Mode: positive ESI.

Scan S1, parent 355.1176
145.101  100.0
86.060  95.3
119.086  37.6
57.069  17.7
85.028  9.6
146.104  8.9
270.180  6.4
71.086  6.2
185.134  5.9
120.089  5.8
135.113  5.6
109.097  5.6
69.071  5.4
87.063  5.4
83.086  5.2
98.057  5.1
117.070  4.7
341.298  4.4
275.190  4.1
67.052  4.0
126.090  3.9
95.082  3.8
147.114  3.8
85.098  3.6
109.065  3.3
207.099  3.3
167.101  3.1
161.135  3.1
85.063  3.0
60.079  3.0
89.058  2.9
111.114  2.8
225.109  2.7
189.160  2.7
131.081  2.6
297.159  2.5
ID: By mass alone: 145.101 C11H13+, 119.086 C9H11+, 86.060 C4H8NO+, 85.028 C4H5O2+, 83.086 C6H11+, 71.086 C5H11+, 57.069 C4H9+. Formula: undetermined. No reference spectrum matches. RT = 2.4 min

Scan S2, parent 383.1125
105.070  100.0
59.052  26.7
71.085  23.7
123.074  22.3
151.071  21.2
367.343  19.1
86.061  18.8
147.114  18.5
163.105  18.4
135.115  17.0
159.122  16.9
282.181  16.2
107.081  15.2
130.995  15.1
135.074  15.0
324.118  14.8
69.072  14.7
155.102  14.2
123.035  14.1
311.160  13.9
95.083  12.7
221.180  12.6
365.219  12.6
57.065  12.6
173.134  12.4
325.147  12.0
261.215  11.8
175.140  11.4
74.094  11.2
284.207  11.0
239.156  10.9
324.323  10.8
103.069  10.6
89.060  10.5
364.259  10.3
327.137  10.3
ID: By mass alone: 105.070 C8H9+, 89.060 C4H9O2+, 86.061 C4H8NO+, 71.085 C5H11+. Formula: undetermined. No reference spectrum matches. RT = 2.5 min

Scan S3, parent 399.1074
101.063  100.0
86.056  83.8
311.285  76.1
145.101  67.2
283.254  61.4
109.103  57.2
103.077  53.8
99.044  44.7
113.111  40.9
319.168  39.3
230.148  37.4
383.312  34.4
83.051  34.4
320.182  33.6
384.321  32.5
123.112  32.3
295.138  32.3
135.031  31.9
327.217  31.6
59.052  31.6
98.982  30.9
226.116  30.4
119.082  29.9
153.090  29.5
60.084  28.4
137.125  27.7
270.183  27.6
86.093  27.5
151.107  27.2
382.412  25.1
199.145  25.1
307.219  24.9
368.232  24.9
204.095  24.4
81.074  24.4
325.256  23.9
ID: By mass alone: 151.107 C5H15N2O3+, 145.101 C11H13+, 99.044 C5H7O2+. Formula: undetermined. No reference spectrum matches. RT = 2.5 min

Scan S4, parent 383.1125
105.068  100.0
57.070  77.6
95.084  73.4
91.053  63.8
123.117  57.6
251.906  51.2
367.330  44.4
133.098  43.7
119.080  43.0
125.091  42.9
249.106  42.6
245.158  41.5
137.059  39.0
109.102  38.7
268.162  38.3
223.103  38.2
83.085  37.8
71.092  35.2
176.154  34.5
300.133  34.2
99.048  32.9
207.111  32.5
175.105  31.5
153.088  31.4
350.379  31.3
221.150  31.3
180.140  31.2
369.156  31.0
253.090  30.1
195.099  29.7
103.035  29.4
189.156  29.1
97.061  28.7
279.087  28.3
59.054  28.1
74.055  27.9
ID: Tentative composition C21H19O7+. Much of the strong signal is not assigned to this ion. RT = 2.5 min

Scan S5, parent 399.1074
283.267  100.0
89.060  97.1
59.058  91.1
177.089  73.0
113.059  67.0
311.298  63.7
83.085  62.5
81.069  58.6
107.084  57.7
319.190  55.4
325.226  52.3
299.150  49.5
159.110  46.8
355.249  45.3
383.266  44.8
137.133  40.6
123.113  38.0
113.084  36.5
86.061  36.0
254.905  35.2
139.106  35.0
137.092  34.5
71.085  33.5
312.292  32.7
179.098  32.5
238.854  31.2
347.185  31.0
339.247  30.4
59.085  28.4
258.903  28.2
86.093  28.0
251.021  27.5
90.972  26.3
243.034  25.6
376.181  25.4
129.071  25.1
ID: By mass alone: 137.133 C10H17+, 89.060 C4H9O2+, 86.061 C4H8NO+, 83.085 C6H11+, 81.069 C6H9+, 71.085 C5H11+, 59.085 C4H11+. Formula: undetermined. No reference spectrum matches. RT = 2.5 min

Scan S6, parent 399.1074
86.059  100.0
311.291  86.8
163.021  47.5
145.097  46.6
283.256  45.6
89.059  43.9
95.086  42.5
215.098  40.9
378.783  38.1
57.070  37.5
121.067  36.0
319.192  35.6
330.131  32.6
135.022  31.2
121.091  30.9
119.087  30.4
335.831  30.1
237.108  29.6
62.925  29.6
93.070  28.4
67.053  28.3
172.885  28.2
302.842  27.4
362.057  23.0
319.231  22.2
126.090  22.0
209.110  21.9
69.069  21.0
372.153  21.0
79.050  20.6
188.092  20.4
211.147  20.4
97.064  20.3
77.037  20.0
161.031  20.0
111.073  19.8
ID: By mass alone: 93.070 C7H9+, 89.059 C4H9O2+, 86.059 C4H8NO+, 69.069 C5H9+, 57.070 C4H9+. Formula: undetermined. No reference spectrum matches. RT = 2.4 min

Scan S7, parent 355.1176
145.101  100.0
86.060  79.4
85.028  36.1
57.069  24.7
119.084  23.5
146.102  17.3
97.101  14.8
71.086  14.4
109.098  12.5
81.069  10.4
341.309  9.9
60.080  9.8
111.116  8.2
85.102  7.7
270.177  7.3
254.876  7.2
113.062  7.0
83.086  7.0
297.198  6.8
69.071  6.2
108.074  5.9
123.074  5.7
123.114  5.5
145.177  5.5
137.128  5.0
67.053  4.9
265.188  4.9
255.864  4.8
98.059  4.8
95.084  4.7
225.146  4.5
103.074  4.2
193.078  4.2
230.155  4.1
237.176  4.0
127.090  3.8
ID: By mass alone: 145.101 C11H13+, 111.116 C8H15+, 97.101 C7H13+, 86.060 C4H8NO+, 85.028 C4H5O2+, 60.080 C3H10N+, 57.069 C4H9+. Formula: undetermined. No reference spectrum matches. RT = 2.5 min

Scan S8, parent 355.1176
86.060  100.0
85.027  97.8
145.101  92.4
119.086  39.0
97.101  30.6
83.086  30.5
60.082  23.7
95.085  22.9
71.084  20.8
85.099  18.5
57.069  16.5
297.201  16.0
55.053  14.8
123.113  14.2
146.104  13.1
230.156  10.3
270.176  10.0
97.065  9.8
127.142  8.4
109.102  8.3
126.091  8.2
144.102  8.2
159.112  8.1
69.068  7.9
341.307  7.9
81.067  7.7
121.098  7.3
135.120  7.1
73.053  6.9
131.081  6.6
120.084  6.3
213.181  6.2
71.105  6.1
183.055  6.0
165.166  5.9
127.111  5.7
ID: Tentative composition C20H19O6+. This scan alone may not settle the call. RT = 2.6 min.
Assigned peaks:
- 55.053 = C4H7+
- 57.069 = C4H9+
- 83.086 = C6H11+
- 85.027 = C4H5O2+
- 95.085 = C7H11+
- 97.065 = C6H9O+
- 119.086 = C9H11+
- 145.101 = C11H13+

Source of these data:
Species: Homo sapiens
MS platform: 6520 Quadrupole Time-of-Flight LC/MS
Study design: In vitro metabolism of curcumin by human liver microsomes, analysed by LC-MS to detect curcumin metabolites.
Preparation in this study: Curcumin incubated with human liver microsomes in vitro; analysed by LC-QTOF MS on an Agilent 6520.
Material: human liver microsomes
Treatment: curcumin
Setting: in vitro incubation
Study: curcumin metabolite by human liver microsomes in vitro
